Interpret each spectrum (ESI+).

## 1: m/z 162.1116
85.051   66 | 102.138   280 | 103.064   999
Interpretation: Ion formula probably C7H16NO3+. This scan alone may not settle the call. RT 2.0 min.

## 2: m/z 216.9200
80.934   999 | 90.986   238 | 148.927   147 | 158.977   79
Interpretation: Likely inorganic or metal-containing ion. RT 1.8 min.

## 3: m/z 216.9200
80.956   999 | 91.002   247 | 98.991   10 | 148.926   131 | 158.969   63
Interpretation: Likely inorganic or metal-containing ion. This scan alone may not settle the call. RT 1.8 min.

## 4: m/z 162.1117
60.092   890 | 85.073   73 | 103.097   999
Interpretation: The ion is C7H16NO3+. This scan alone may not settle the call. Some main peaks are unassigned, so the spectrum may be mixed. RT 1.9 min.

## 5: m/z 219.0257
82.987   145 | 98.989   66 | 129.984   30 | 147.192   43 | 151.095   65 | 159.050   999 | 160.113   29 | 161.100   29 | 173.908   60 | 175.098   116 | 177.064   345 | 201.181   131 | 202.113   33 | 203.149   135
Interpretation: Likely inorganic or metal-containing ion. This scan alone may not settle the call. RT 1.9 min.

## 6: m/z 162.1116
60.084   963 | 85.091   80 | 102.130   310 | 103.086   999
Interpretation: Ion formula probably C7H16NO3+. This scan alone may not settle the call. Some main peaks are unassigned, so the spectrum may be mixed. RT 1.9 min.

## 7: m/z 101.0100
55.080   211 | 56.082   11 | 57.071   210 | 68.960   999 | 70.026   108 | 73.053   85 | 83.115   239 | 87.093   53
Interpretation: Likely inorganic or metal-containing ion. This scan alone may not settle the call. RT 1.7 min.

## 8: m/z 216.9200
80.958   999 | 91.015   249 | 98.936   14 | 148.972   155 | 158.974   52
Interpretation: Likely inorganic or metal-containing ion. This scan alone may not settle the call. RT 1.8 min.

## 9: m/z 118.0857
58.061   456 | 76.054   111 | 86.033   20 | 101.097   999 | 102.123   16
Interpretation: Ion formula probably C5H12NO2+. Some main peaks are unassigned, so the spectrum may be mixed. RT 1.9 min.

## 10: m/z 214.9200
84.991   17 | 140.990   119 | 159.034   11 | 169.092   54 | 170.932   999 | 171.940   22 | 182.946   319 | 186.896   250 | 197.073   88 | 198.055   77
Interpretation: Likely inorganic or metal-containing ion. This scan alone may not settle the call. RT 1.7 min.

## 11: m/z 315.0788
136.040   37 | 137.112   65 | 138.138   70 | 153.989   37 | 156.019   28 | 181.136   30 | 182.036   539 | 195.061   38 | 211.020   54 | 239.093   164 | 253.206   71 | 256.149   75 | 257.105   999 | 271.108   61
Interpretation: Ion formula probably C10H16N2NaO8+. This scan alone may not settle the call. Some main peaks are unassigned, so the spectrum may be mixed. RT 1.9 min.

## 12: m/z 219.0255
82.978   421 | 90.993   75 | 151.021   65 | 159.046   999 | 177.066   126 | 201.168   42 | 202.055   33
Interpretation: Likely inorganic or metal-containing ion. This scan alone may not settle the call. RT 1.8 min.

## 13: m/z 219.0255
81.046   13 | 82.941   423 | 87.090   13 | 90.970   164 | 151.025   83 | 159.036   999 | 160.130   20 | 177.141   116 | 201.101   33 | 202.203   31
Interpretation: Likely inorganic or metal-containing ion. This scan alone may not settle the call. RT 1.9 min.

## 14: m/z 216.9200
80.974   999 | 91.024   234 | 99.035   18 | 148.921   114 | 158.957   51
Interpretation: Likely inorganic or metal-containing ion. This scan alone may not settle the call. RT 1.8 min.

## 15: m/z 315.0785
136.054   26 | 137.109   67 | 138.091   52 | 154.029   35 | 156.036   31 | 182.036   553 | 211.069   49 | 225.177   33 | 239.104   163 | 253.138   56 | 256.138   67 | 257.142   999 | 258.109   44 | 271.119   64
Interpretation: Ion formula probably C10H16N2NaO8+. This scan alone may not settle the call. Some main peaks are unassigned, so the spectrum may be mixed. RT 2.0 min.

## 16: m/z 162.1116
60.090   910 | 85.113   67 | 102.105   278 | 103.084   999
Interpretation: The ion is C7H16NO3+. This scan alone may not settle the call. Some main peaks are unassigned, so the spectrum may be mixed. RT 1.9 min.

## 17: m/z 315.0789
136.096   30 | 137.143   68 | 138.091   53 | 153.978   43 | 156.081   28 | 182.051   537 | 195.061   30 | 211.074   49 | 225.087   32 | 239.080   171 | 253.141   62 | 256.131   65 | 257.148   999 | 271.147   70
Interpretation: The ion is C10H16N2NaO8+. This scan alone may not settle the call. Some main peaks are unassigned, so the spectrum may be mixed. RT 2.0 min.

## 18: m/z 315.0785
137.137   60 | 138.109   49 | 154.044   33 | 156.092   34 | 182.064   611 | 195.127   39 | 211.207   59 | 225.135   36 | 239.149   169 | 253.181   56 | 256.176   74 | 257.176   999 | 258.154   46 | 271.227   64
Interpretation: Ion formula probably C10H16N2NaO8+. This scan alone may not settle the call. Some main peaks are unassigned, so the spectrum may be mixed. RT 2.0 min.

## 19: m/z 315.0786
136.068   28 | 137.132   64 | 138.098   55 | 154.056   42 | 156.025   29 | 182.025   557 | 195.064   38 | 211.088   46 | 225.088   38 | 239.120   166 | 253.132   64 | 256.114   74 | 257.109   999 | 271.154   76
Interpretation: Ion formula probably C10H16N2NaO8+. This scan alone may not settle the call. Some main peaks are unassigned, so the spectrum may be mixed. RT 2.0 min.

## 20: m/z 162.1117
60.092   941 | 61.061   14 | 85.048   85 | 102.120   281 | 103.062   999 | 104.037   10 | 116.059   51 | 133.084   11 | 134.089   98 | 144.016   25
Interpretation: Ion formula probably C7H16NO3+. This scan alone may not settle the call. Some main peaks are unassigned, so the spectrum may be mixed. RT 2.0 min.

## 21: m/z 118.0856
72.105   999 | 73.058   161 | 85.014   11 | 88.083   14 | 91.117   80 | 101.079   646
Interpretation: Ion formula probably C5H12NO2+. Some main peaks are unassigned, so the spectrum may be mixed. RT 1.9 min.

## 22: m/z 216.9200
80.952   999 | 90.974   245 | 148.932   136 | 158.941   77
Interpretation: Likely inorganic or metal-containing ion. RT 1.8 min.

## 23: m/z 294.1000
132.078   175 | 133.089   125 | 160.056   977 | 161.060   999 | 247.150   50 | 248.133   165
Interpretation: Ion formula probably C10H17N2O8+. The selected precursor is its M+1 isotope peak. RT 2.0 min.

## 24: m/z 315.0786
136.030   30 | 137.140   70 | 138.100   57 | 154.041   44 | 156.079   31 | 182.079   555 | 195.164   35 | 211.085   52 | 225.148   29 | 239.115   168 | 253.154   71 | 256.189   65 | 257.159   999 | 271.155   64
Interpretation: Ion formula probably C10H16N2NaO8+. This scan alone may not settle the call. Some main peaks are unassigned, so the spectrum may be mixed. RT 1.9 min.

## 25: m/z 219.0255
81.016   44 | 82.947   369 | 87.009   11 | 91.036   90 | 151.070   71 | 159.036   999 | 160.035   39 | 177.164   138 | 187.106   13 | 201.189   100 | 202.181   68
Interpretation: Likely inorganic or metal-containing ion. This scan alone may not settle the call. RT 1.9 min.

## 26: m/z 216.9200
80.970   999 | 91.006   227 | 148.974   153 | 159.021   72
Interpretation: Likely inorganic or metal-containing ion. This scan alone may not settle the call. RT 1.8 min.

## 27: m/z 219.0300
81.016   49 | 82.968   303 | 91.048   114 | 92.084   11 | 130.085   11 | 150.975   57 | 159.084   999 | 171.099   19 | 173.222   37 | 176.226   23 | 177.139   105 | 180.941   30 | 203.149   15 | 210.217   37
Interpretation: Likely inorganic or metal-containing ion. This scan alone may not settle the call. RT 1.9 min.

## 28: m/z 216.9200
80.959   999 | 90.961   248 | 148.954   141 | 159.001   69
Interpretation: Likely inorganic or metal-containing ion. RT 1.8 min.

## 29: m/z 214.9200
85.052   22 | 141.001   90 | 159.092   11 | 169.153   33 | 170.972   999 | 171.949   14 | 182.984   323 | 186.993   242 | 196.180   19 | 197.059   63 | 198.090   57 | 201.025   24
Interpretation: Likely inorganic or metal-containing ion. This scan alone may not settle the call. RT 1.6 min.

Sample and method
Sample origin: Homo sapiens
MS platform: LTQ Orbitrap Velos (Thermo Scientific)
Run details: material: maternal plasma
Data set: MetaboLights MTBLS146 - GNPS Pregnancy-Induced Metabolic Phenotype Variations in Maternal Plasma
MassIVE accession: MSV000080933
